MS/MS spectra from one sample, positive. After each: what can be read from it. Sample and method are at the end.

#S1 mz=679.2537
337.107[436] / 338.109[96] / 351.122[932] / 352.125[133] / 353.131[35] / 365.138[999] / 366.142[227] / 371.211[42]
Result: Best ion formula, uncertain: C38H40NaO10+. Confidence 0.60. Retention time: 381 s.
Annotated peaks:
371.211 C19H31O7+

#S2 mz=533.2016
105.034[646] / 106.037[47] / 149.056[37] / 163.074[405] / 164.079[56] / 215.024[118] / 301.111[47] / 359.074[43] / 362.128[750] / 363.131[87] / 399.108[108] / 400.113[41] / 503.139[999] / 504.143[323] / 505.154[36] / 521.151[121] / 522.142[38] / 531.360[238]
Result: Best ion formula, uncertain: C26H26FN8O4+. The call may need more than this one scan. Confidence 0.74. Retention time: 396 s.
Possible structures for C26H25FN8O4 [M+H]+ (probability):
C#CCN(Cc1cc2c(=O)[nH]c(C)nc2cc1C)c1ccc(C(=O)NC(CCc2nn[nH]n2)C(=O)O)c(F)c1 0.50
none of these 0.50

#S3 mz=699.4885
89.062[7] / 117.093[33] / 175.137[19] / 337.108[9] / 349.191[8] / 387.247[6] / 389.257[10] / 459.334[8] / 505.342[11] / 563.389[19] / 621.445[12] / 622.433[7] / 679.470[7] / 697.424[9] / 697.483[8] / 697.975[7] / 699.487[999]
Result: Neutral losses: C6H6 to 621.445. Low-mass fragments fit 89.062 C4H9O2+. No confident formula. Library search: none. Retention time: 538 s.

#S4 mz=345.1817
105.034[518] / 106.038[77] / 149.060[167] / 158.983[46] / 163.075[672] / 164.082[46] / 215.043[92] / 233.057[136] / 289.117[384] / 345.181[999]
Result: Likely formula C15H31O5P ([M+Na]+, ion C15H31NaO5P+). Class: Organic phosphonic acids and derivatives. This scan alone may not settle the call. Confidence 0.73. Retention time: 386 s.
Possible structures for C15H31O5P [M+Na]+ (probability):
butyl 3-dibutoxyphosphorylpropanoate, CCCCOC(=O)CCP(=O)(OCCCC)OCCCC 0.33
butyl 2-dibutoxyphosphorylpropanoate, CCCCOC(=O)C(C)P(=O)(OCCCC)OCCCC 0.05
none of these 0.62
Annotated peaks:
345.181 C15H31NaO5P+ (precursor)
289.117 C11H23NaO5P+ (C4H8 lost)
233.057 C7H15NaO5P+ (C8H16 lost)
215.043 C7H13NaO4P+ (C8H18O lost)
163.075 C10H11O2+ (C5H20NaO3P lost)
149.060 C9H9O2+ (C6H22NaO3P lost)
105.034 C7H5O+

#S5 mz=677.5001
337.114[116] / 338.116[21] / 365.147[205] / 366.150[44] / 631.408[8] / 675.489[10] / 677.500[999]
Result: Best ion formula, uncertain: C40H69O8+. Another ion of the same compound would help confirm this. Retention time: 465 s.

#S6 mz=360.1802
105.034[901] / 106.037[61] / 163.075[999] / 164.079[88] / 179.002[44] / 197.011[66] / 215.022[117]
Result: [M+NH4]+ of C20H22O5; best candidate, uncertain: Di(propylene glycol) dibenzoate, CC(COCC(C)OC(=O)c1ccccc1)OC(=O)c1ccccc1. Class: Benzene and substituted derivatives. Confidence 0.62. Retention time: 402 s.
Possible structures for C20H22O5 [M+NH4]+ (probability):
Di(propylene glycol) dibenzoate, CC(COCC(C)OC(=O)c1ccccc1)OC(=O)c1ccccc1 0.62
2-(2-benzoyloxypropoxy)propyl benzoate, CC(COC(=O)c1ccccc1)OCC(C)OC(=O)c1ccccc1 0.14
2-(1-benzoyloxypropan-2-yloxy)propyl benzoate, CC(COC(=O)c1ccccc1)OC(C)COC(=O)c1ccccc1 0.06
3-(3-benzoyloxypropoxy)propyl benzoate, O=C(OCCCOCCCOC(=O)c1ccccc1)c1ccccc1 0.04
none of these 0.14
Annotated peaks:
163.075 C10H11O2+ (C10H15NO3 lost)
105.034 C7H5O+

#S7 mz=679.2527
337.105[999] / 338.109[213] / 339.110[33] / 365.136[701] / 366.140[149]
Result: Likely formula C19H20O5 ([2M+Na]+, ion C38H40NaO10+). Another ion of the same compound would help confirm this. Confidence 0.77. Retention time: 392 s.

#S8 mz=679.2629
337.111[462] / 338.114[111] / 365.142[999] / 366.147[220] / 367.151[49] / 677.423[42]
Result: Tentative formulas, best first: C33H43O15+ 0.23. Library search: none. Retention time: 530 s.

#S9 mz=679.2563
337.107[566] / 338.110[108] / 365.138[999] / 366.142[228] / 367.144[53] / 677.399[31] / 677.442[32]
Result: Likely formula C19H20O5 ([2M+Na]+, ion C38H40NaO10+). Another ion of the same compound would help confirm this. Confidence 0.74. Retention time: 374 s.

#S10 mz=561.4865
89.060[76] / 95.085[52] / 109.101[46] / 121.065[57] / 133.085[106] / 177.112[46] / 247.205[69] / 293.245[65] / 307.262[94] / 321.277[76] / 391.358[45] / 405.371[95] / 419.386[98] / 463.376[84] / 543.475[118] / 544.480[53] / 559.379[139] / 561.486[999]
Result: The ion is C36H65O4+. Confidence 0.94. Retention time: 410 s.
Annotated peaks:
561.486 C36H65O4+ (precursor)
543.475 C36H63O3+ (H2O lost)
463.376 C29H51O4+ (C7H14 lost)
419.386 C28H51O2+ (C8H14O2 lost)
405.371 C27H49O2+ (C9H16O2 lost)
391.358 C26H47O2+ (C10H18O2 lost)
321.277 C21H37O2+
307.262 C20H35O2+
293.245 C19H33O2+
247.205 C17H27O+
121.065 C8H9O+
109.101 C8H13+
95.085 C7H11+

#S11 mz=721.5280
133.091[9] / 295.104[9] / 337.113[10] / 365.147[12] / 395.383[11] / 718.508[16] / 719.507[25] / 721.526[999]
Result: Best ion formula, uncertain: C40H74NaO9+. Another ion of the same compound would help confirm this. Retention time: 473 s.

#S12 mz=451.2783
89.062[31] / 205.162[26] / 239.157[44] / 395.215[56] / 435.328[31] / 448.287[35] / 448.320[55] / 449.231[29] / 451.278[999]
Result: Best ion formula, uncertain: C27H40NaO4+. Another ion of the same compound would help confirm this. Retention time: 471 s.

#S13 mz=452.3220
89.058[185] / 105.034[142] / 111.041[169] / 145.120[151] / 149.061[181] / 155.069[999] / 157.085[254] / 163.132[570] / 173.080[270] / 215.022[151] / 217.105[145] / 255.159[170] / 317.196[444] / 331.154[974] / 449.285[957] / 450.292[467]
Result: [M+NH4]+ of C22H42O8; best candidate, uncertain: Bis[2-(2-butoxyethoxy)ethyl] hexandioate, CCCCOCCOCCOC(=O)CCCCC(=O)OCCOCCOCCCC. Some main peaks are unassigned, so the spectrum may be mixed. Retention time: 401 s.

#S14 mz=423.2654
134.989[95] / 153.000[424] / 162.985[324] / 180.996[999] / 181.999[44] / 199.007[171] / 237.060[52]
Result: Tentative formulas, best first: C23H39N2O3S+ 0.11. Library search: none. Retention time: 446 s.

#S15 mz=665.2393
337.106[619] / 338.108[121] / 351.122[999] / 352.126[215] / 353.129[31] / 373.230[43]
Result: Tentative formulas, best first: C27H41N2O17+ 0.08. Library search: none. Retention time: 379 s.

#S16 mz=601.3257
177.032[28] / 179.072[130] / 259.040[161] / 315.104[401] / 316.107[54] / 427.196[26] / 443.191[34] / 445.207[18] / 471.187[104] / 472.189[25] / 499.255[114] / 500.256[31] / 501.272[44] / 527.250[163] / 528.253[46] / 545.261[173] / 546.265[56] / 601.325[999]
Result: Neutral losses: C4H8 to 545.261. Tentative formulas, best first: C30H49O12+ 0.16. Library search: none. Retention time: 493 s.

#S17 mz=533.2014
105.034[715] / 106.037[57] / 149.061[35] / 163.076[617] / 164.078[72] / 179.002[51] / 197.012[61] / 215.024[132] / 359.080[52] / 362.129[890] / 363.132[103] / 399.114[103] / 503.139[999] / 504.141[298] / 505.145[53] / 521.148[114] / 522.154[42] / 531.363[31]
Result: Best ion formula, uncertain: C26H26FN8O4+. The call may need more than this one scan. Confidence 0.77. Retention time: 394 s.

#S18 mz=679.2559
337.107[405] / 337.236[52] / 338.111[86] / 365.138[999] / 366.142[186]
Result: Likely formula C19H20O5 ([2M+Na]+, ion C38H40NaO10+). Another ion of the same compound would help confirm this. Confidence 0.74. Retention time: 377 s.

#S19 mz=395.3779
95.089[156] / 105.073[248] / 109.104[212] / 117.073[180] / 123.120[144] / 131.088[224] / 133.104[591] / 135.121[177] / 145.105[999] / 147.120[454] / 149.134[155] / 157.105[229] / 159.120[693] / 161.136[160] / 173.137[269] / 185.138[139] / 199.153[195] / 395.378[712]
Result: Low-mass fragments fit 149.134 C11H17+. No confident formula. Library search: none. Retention time: 474 s.

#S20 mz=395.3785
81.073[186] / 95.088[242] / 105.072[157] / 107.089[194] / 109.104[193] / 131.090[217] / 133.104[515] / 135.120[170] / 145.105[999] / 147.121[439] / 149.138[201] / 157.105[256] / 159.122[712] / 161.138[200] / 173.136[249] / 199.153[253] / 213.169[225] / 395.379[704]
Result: Low-mass fragments fit 149.138 C5H17N4O+. No confident formula. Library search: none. Retention time: 465 s.

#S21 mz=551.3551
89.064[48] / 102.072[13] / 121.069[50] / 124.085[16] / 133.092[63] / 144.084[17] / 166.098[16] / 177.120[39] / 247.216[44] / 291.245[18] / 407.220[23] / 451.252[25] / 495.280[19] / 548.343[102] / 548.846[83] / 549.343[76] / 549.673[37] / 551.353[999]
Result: Best ion formula, uncertain: C29H52NaO8+. Another ion of the same compound would help confirm this. Retention time: 420 s.

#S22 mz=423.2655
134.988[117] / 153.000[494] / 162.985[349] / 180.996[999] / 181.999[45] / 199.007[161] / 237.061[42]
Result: Tentative formulas, best first: C23H39N2O3S+ 0.11. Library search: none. Retention time: 447 s.

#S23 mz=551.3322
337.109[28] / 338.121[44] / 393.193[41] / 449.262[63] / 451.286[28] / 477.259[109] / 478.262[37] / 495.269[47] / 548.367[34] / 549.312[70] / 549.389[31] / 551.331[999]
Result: Likely formula C33H43FN2O4 ([M+H]+, ion C33H44FN2O4+). This scan alone may not settle the call. Confidence 0.70. Retention time: 505 s.
Possible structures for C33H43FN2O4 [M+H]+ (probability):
Cc1nc2c(cc(C3CCC(C)(C)CC3)n2C)c(-c2cc(F)c3c(c2C)CCCO3)c1C(OC(C)(C)C)C(=O)O 0.27
none of these 0.73
Annotated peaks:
551.331 C33H44FN2O4+ (precursor)
495.269 C29H36FN2O4+ (C4H8 lost)
477.259 C29H34FN2O3+ (C4H10O lost)
451.286 C29H39O4+ (C4H5FN2 lost)
338.121 C20H17FNO3+

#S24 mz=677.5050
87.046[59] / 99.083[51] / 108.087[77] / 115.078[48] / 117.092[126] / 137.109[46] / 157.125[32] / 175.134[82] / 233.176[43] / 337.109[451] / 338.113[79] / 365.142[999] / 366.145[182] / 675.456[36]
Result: Best ion formula, uncertain: C37H70N2NaO7+. This scan alone may not settle the call. Retention time: 538 s.

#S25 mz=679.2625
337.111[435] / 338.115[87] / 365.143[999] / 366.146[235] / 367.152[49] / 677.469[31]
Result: Tentative formulas, best first: C33H43O15+ 0.32. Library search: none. Retention time: 528 s.

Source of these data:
Species: Homo sapiens
MS platform: maXis
Preparation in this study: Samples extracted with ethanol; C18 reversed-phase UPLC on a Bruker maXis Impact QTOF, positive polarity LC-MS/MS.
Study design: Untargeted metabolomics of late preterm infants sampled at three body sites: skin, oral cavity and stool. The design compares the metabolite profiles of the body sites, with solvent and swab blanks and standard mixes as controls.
Clinical group: healthy late preterm infant
Method: C18 RP-UPLC maXis Impact positive mode
Material: skin swab
